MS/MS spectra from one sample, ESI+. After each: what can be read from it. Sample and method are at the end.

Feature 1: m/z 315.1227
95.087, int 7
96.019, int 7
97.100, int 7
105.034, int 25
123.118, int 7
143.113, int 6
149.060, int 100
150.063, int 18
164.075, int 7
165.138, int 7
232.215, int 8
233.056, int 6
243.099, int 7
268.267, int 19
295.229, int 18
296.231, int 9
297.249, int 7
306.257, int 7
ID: [M+H]+ of C18H18O5; best candidate, uncertain: Diethylene glycol dibenzoate, O=C(OCCOCCOC(=O)c1ccccc1)c1ccccc1. (p = 0.54). RT = 325 s.
Assigned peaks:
  95.087 C7H11+
  97.100 C7H13+
  105.034 C7H5O+
  149.060 C9H9O2+
Structure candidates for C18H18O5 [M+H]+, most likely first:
  Diethylene glycol dibenzoate, O=C(OCCOCCOC(=O)c1ccccc1)c1ccccc1 (54%)
  something else (46%)

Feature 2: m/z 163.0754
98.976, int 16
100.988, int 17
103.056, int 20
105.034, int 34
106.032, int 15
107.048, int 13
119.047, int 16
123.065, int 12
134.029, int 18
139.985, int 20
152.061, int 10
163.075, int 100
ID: Ion formula C10H11O2+; adduct and structure open. May be an in-source fragment. RT = 349 s

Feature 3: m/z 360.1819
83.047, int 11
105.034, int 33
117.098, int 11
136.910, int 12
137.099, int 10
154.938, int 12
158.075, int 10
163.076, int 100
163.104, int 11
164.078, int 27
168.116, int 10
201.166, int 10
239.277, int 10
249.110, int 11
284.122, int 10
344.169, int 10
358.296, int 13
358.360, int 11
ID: Tentative composition C20H26NO5+. Much of the strong signal is not assigned to this ion. RT = 350 s

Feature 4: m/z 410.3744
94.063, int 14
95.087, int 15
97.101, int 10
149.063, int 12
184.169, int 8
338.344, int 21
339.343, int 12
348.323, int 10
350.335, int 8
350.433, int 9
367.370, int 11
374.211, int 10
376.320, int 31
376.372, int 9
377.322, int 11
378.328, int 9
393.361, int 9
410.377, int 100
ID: Losses from the precursor: HNCO to 367.370. Small ions: 97.101 C7H13+, 95.087 C7H11+. RT = 337 s

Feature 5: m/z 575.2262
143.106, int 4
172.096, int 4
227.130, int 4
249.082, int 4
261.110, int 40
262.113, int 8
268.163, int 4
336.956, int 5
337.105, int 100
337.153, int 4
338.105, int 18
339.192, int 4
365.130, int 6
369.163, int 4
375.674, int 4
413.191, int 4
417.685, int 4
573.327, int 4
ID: Tentative composition C31H36NaO9+. (p = 0.60). RT = 339 s.
Assigned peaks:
  339.192 C20H28NaO3+

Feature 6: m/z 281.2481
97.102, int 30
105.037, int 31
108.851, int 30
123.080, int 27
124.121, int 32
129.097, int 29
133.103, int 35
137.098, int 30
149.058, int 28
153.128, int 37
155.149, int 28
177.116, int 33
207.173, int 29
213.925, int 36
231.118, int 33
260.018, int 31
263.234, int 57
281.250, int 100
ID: Tentative composition C18H33O2+. Much of the strong signal is not assigned to this ion. RT = 336 s

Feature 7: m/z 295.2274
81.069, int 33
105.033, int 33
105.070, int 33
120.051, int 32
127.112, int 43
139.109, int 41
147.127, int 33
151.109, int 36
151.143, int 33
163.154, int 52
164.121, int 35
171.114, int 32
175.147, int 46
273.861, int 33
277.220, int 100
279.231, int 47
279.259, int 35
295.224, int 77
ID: Tentative composition C18H31O3+. Much of the strong signal is not assigned to this ion. RT = 324 s

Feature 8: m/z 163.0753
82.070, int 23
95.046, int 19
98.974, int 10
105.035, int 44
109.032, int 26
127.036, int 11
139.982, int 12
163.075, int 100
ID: Likely formula C10H10O2 ([M+H]+, ion C10H11O2+). Much of the strong signal is not assigned to this ion. RT = 346 s

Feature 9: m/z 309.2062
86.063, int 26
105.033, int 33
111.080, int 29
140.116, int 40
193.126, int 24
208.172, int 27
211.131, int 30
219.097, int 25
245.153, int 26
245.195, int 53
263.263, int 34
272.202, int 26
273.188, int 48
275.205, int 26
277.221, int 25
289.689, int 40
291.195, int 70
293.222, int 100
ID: Tentative composition C18H29O4+. Much of the strong signal is not assigned to this ion. RT = 329 s

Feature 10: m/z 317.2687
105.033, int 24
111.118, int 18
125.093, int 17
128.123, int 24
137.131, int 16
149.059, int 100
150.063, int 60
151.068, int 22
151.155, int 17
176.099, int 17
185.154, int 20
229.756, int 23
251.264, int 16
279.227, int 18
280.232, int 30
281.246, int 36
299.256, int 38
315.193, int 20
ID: Tentative composition C18H37O4+. Much of the strong signal is not assigned to this ion. RT = 348 s

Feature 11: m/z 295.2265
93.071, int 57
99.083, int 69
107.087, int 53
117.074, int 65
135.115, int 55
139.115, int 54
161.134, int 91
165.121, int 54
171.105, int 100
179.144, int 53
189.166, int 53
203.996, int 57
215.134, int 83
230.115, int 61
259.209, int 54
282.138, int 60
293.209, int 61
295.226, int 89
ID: Tentative composition C18H31O3+. Much of the strong signal is not assigned to this ion. RT = 323 s

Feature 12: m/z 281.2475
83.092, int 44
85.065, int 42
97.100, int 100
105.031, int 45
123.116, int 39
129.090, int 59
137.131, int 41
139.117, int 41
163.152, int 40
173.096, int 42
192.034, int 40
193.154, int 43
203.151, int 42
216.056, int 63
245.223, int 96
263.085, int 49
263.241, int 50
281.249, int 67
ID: Tentative composition C18H33O2+. Much of the strong signal is not assigned to this ion. RT = 341 s

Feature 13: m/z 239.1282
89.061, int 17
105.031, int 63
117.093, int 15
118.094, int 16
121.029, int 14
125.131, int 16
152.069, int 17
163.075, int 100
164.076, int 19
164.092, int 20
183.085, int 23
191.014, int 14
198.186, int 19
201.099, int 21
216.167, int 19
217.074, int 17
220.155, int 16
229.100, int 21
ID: Likely formula C13H18O4 ([M+H]+, ion C13H19O4+). Much of the strong signal is not assigned to this ion. RT = 323 s

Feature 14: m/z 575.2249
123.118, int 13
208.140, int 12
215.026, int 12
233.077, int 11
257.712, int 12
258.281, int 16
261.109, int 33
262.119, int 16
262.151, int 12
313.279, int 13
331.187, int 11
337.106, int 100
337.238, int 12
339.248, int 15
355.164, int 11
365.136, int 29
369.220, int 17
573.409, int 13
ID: Small ions: 123.118 C9H15+. RT = 346 s

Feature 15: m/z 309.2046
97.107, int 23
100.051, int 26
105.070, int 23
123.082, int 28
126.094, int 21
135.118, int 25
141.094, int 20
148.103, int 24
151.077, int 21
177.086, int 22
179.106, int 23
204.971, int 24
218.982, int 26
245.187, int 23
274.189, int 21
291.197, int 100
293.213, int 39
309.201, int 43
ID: Tentative composition C18H29O4+. This scan alone may not settle the call. Much of the strong signal is not assigned to this ion. RT = 325 s

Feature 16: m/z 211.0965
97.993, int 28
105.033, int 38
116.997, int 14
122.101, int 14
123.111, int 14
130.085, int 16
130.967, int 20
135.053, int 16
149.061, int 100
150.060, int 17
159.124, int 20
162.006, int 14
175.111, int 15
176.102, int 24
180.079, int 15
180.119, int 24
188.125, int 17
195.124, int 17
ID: Likely formula C11H14O4 ([M+H]+, ion C11H15O4+). Much of the strong signal is not assigned to this ion. RT = 326 s

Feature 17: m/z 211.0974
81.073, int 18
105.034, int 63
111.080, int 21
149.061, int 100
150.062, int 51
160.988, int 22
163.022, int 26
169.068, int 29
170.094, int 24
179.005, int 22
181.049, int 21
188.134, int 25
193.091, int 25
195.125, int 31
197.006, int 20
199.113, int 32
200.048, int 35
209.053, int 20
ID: Likely formula C11H14O4 ([M+H]+, ion C11H15O4+). Much of the strong signal is not assigned to this ion. RT = 329 s

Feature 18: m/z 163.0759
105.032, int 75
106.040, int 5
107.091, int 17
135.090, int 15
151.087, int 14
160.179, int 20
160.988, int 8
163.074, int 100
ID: Likely formula C10H10O2 ([M+H]+, ion C10H11O2+). (p = 0.82). RT = 344 s.
Assigned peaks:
  105.032 C7H5O+ loss of C3H6O
  163.074 C10H11O2+ precursor
Structure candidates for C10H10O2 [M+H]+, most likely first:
  Benzoylacetone, CC(=O)CC(=O)c1ccccc1 (27%)
  Allyl benzoate, C=CCOC(=O)c1ccccc1 (10%)
  1-(7-methoxycyclohepta-1,3,4,6-tetraen-1-yl)ethanone, COC1=CC=C=CC=C1C(C)=O (9%)
  something else (54%)

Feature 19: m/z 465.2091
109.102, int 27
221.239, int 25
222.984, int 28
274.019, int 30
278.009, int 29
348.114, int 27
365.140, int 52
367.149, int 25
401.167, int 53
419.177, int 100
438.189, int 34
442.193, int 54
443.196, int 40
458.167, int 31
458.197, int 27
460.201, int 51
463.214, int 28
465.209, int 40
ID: Small ions: 109.102 C8H13+. RT = 347 s

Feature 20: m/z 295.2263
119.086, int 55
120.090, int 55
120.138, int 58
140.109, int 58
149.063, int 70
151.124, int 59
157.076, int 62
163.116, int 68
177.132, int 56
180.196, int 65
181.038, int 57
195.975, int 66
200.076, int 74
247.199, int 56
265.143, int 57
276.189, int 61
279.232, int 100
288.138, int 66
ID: Tentative composition C18H31O3+. Much of the strong signal is not assigned to this ion. RT = 327 s

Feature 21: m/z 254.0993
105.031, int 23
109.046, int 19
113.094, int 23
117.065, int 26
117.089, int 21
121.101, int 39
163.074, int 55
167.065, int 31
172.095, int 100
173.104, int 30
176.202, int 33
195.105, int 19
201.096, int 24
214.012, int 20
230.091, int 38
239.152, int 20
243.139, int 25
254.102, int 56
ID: Tentative composition C10H17NNaO5+. This scan alone may not settle the call. RT = 325 s

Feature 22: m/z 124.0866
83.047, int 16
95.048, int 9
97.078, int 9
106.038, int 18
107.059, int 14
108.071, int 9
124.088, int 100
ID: Likely formula C6H9N3 ([M+H]+, ion C6H10N3+). RT = 328 s

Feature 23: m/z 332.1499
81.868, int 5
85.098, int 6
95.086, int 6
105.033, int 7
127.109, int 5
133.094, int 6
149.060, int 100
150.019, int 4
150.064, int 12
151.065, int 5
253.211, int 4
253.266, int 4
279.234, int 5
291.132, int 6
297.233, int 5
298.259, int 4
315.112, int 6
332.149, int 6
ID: Tentative composition C18H22NO5+. (p = 0.80). RT = 345 s.
Assigned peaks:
  95.086 C7H11+
  105.033 C7H5O+
  149.060 C9H9O2+
  150.019 C7H4NO3+
  332.149 C18H22NO5+ precursor

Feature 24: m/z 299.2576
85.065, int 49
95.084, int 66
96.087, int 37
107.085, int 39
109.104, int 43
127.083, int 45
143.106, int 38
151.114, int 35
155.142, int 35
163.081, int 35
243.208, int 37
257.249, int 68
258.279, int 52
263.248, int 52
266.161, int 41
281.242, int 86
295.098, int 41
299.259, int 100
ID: Tentative composition C18H35O3+. Much of the strong signal is not assigned to this ion. RT = 348 s

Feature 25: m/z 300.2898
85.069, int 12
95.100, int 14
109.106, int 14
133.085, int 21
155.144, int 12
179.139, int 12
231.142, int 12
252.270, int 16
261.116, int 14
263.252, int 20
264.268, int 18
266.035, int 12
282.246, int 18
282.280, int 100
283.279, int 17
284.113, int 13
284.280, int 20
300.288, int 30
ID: Ion formula C18H38NO2+; adduct and structure open. Much of the strong signal is not assigned to this ion. RT = 339 s

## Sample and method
Organism: Homo sapiens
Acquired on: maXis (Bruker Daltonics maXis series)
Preparation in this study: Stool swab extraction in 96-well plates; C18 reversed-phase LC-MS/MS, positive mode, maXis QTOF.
Material: human stool
Title: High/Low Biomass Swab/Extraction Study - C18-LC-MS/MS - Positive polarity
